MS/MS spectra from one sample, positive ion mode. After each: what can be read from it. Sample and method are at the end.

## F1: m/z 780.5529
780.548, int 100 <C44H79NO8P+ (precursor)>
597.484, int 32
46.066, int 27 <C2H8N+>
721.482, int 21 <C41H70O8P+ loss of C3H9N>
185.073, int 13
146.978, int 9
118.122, int 9 <C6H16NO+>
71.072, int 7
184.072, int 6 <C5H15NO4P+>
576.518, int 6
718.619, int 5
226.948, int 5
508.850, int 5
206.058, int 5 <C7H13NO4P+>
576.860, int 4
589.548, int 4
177.125, int 3
541.534, int 3 <C38H69O+>
Best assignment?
Probably PC 36:5, C44H78NO8P, as [M+H]+. Confidence 0.74.

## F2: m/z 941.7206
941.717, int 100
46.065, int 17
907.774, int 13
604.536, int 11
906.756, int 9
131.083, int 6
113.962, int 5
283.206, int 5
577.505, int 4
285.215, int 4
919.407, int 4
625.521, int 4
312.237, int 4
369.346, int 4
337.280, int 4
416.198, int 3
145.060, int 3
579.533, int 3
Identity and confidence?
Small ions: 145.060 C5H9N2O3+, 46.065 C2H8N+. No confident formula. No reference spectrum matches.

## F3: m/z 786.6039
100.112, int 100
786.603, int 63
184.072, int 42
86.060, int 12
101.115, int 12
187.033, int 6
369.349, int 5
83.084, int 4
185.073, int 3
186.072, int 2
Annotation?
Small ions: 100.112 C6H14N+, 86.060 C4H8NO+. No confident formula. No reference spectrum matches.

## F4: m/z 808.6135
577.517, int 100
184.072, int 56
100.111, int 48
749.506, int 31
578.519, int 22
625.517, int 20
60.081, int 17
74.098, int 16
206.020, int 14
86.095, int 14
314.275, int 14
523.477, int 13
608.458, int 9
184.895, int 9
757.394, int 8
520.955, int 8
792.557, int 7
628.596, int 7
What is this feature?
Small ions: 100.111 C6H14N+, 60.081 C3H10N+. No confident formula. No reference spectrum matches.

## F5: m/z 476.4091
431.351, int 100 <C28H47O3+ loss of C2H7N>
46.065, int 30 <C2H8N+>
167.070, int 23 <C9H11O3+>
179.071, int 19 <C10H11O3+>
195.100, int 15
57.071, int 12 <C4H9+>
194.934, int 12
165.088, int 12
99.116, int 11 <C7H15+>
163.073, int 10
426.341, int 10
431.304, int 10
135.002, int 10
432.359, int 10
207.102, int 9 <C12H15O3+>
436.154, int 8
441.807, int 7
177.087, int 6
What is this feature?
Tentative composition C30H54NO3+. Confidence 0.86.

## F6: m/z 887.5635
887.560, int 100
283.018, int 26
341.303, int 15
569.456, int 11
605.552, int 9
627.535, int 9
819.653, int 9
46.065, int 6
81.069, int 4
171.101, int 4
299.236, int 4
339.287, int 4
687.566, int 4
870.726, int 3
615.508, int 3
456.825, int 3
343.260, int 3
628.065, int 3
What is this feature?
Small ions: 81.069 C6H9+, 46.065 C2H8N+. No confident formula. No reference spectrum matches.

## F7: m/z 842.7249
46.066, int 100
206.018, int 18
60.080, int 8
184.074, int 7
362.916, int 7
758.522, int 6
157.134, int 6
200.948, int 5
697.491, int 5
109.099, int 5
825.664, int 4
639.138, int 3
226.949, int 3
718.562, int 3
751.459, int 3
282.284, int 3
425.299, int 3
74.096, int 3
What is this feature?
Small ions: 157.134 C8H17N2O+, 60.080 C3H10N+, 46.066 C2H8N+. No confident formula. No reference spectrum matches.

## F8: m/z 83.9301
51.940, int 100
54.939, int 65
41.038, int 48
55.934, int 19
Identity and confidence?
Reads as inorganic or metal-containing ion. Confidence 0.80.

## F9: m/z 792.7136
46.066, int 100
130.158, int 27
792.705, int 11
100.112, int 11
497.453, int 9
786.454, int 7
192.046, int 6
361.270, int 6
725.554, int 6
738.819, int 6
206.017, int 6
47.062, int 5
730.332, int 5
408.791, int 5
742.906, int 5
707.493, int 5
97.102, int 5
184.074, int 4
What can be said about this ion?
Small ions: 130.158 C8H20N+, 100.112 C6H14N+, 46.066 C2H8N+. No confident formula. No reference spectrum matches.

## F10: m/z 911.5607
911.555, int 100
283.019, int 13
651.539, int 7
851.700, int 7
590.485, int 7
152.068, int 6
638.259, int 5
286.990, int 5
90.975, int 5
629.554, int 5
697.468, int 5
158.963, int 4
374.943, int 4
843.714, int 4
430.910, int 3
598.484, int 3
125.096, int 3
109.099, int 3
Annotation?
Small ions: 125.096 C8H13O+. No confident formula. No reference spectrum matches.

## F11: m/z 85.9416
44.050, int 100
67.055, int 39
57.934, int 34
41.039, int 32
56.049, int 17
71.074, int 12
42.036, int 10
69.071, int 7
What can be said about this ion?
No confident formula. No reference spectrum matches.

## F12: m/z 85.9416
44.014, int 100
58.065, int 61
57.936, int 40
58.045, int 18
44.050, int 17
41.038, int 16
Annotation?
No confident formula. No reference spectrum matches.

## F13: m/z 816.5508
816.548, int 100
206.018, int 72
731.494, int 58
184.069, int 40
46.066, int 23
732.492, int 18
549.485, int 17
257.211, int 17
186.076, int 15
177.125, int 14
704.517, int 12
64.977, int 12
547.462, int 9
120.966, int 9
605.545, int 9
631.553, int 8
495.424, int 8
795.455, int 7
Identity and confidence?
Tentative composition C47H79NO8P+.

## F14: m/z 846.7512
74.097, int 100
100.111, int 14
415.391, int 7 <C29H51O+>
535.472, int 7 <C34H63O4+>
75.099, int 5
685.535, int 4
782.992, int 4
184.070, int 4
594.445, int 4
707.399, int 4
88.112, int 3
566.422, int 3
121.099, int 2
782.531, int 2
546.435, int 2
Annotation?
The ion is C53H100NO6+. This scan alone may not settle the call. Confidence 0.93.

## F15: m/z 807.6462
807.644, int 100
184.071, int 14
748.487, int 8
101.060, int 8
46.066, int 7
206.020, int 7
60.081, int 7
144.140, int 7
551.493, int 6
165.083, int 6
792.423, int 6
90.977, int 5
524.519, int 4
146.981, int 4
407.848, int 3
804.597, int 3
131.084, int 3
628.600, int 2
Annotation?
Small ions: 101.060 C5H9O2+, 60.081 C3H10N+, 46.066 C2H8N+. No confident formula. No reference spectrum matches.

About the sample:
Species: Homo sapiens
Instrument: 6545 Q-TOF LC/MS
Dataset: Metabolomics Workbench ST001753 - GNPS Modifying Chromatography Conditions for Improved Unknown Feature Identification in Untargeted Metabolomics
